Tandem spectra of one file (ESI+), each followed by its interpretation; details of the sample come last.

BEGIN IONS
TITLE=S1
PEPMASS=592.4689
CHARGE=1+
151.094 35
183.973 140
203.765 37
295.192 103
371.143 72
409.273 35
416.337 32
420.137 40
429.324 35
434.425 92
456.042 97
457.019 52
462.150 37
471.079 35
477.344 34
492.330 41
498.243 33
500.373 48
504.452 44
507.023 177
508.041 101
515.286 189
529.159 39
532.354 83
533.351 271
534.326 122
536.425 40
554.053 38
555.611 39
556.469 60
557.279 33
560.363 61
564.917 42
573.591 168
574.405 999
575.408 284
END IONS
Ion formula C32H67NO6P+; adduct and structure open. A better scan would help confirm this. Some main peaks are unassigned, so the spectrum may be mixed. It comes off at 14.6 min.

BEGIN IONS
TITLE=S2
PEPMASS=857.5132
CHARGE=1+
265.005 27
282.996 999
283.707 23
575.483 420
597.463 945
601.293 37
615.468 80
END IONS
Ion formula C43H79NaO13P+; adduct and structure open. Class: Glycerophospholipids. A better scan would help confirm this. Confidence 0.91. It comes off at 15.1 min.

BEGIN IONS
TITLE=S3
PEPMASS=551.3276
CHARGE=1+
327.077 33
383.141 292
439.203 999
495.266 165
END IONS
Mass differences fit C4H8 to 495.266. Fragment formulas: 495.266 C30H40O4P+, 439.203 C26H32O4P+, 383.141 C22H24O4P+. [M+H]+ of C34H47O4P; best candidate, uncertain: bis(2,4-ditert-butylphenyl) phenyl phosphate, CC(C)(C)c1ccc(OP(=O)(Oc2ccccc2)Oc2ccc(C(C)(C)C)cc2C(C)(C)C)c(C(C)(C)C)c1. Class: Organic phosphoric acids and derivatives. Confidence 0.55. It comes off at 15.0 min.
Ranked candidates for C34H47O4P [M+H]+: bis(2,4-ditert-butylphenyl) phenyl phosphate, CC(C)(C)c1ccc(OP(=O)(Oc2ccccc2)Oc2ccc(C(C)(C)C)cc2C(C)(C)C)c(C(C)(C)C)c1 (0.55); something else (0.45)

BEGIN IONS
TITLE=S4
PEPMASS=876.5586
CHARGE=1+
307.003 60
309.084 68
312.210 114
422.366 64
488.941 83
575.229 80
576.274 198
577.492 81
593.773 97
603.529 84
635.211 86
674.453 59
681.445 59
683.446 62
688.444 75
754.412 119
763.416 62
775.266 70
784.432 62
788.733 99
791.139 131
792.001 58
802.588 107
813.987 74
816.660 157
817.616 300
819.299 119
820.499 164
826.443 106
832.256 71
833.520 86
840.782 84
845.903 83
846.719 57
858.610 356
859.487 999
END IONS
Mass differences fit C4H8 to 820.499. Ion formula probably C45H83NO13P+. A better scan would help confirm this. Some main peaks are unassigned, so the spectrum may be mixed. It comes off at 14.9 min.

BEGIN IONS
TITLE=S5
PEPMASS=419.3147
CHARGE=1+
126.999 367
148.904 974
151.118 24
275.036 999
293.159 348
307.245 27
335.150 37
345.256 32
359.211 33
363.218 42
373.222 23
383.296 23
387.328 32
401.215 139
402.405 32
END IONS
Ion formula C26H43O4+; adduct and structure open. A better scan would help confirm this. Some main peaks are unassigned, so the spectrum may be mixed. It comes off at 14.7 min.

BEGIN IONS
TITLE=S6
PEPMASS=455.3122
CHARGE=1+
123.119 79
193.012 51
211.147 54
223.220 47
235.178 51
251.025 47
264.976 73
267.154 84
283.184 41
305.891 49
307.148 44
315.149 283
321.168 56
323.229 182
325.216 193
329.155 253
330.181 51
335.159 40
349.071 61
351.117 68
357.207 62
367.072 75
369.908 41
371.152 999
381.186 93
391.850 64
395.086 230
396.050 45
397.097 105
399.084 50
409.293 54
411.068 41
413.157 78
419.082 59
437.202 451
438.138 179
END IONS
Ion formula probably C27H44NaO4+. This ion alone may not settle the call. It comes off at 14.5 min.

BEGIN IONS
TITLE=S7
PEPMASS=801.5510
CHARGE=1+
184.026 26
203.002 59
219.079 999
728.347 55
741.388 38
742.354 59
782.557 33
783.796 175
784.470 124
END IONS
Tentatively Irganox 3114, CC(C)(C)c1cc(Cn2c(=O)n(Cc3cc(C(C)(C)C)c(O)c(C(C)(C)C)c3)c(=O)n(Cc3cc(C(C)(C)C)c(O)c(C(C)(C)C)c3)c2=O)cc(C(C)(C)C)c1O or a related isomer (C48H69N3O6, [M+NH4]+). A better scan would help confirm this. Confidence 0.67. It comes off at 14.5 min.
Ranked candidates for C48H69N3O6 [M+NH4]+: Irganox 3114, CC(C)(C)c1cc(Cn2c(=O)n(Cc3cc(C(C)(C)C)c(O)c(C(C)(C)C)c3)c(=O)n(Cc3cc(C(C)(C)C)c(O)c(C(C)(C)C)c3)c2=O)cc(C(C)(C)C)c1O (0.28); something else (0.72)

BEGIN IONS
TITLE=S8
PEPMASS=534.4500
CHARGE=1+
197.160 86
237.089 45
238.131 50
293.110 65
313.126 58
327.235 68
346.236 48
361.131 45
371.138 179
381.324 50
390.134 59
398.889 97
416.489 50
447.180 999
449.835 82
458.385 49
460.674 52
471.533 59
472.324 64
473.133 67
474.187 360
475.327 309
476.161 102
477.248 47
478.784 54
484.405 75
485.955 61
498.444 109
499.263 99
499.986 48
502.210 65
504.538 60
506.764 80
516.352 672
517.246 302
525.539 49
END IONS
Ion formula probably C33H60NO4+. A better scan would help confirm this. Some main peaks are unassigned, so the spectrum may be mixed. It comes off at 15.3 min.

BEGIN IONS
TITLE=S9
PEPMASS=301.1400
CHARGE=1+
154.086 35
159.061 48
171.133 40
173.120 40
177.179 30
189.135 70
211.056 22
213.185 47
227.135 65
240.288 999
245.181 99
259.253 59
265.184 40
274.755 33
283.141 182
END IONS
Ion formula C16H22NaO4+; adduct and structure open. This ion alone may not settle the call. It comes off at 15.3 min.

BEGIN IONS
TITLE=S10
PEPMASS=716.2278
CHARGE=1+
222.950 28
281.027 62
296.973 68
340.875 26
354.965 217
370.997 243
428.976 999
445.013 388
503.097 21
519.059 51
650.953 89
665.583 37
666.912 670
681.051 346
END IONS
Reads as siloxane background ion. A better scan would help confirm this. Confidence 0.93. It comes off at 15.1 min.

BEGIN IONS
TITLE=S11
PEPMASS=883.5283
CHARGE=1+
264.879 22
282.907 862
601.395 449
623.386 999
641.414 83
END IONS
Ion formula probably C45H81NaO13P+. A better scan would help confirm this. It comes off at 15.3 min.

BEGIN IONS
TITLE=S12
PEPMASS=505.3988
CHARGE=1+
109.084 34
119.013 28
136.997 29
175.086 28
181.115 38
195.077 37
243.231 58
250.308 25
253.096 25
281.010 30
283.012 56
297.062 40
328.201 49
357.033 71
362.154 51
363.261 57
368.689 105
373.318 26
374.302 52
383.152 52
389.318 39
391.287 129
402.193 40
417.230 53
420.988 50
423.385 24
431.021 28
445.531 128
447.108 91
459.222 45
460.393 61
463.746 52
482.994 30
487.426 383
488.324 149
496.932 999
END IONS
Ion formula probably C30H53N2O4+. A better scan would help confirm this. Some main peaks are unassigned, so the spectrum may be mixed. It comes off at 15.3 min.

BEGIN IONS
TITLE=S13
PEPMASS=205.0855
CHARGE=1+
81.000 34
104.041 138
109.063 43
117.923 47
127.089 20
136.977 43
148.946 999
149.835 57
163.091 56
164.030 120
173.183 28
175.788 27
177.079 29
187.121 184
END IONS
Ion formula probably C12H13O3+. A better scan would help confirm this. Some main peaks are unassigned, so the spectrum may be mixed. It comes off at 14.6 min.

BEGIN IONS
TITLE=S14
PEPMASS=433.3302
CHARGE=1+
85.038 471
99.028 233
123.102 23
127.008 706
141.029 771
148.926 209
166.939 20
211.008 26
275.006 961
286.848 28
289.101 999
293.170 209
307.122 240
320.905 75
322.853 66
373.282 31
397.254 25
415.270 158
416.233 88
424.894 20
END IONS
Ion formula probably C27H45O4+. A better scan would help confirm this. Some main peaks are unassigned, so the spectrum may be mixed. It comes off at 14.6 min.

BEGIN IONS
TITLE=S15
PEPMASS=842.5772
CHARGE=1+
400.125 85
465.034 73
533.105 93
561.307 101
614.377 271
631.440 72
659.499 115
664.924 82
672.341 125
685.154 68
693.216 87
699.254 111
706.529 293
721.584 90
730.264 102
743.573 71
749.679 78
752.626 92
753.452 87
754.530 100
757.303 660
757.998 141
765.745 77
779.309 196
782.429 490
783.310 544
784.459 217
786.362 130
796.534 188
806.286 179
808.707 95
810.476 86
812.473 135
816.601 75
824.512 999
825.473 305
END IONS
Ion formula probably C50H76N5O6+. This ion alone may not settle the call. Some main peaks are unassigned, so the spectrum may be mixed. It comes off at 14.5 min.

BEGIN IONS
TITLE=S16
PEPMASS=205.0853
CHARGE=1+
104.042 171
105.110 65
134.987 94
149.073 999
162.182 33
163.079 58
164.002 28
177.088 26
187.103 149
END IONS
Ion formula probably C12H13O3+. A better scan would help confirm this. Some main peaks are unassigned, so the spectrum may be mixed. It comes off at 15.4 min.

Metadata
Sample origin: Homo sapiens
Acquired on: LTQ Velos ETD
Clinical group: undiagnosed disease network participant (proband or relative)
Material: blood plasma
Method: LC-MS/MS lipidomics, positive mode
Study: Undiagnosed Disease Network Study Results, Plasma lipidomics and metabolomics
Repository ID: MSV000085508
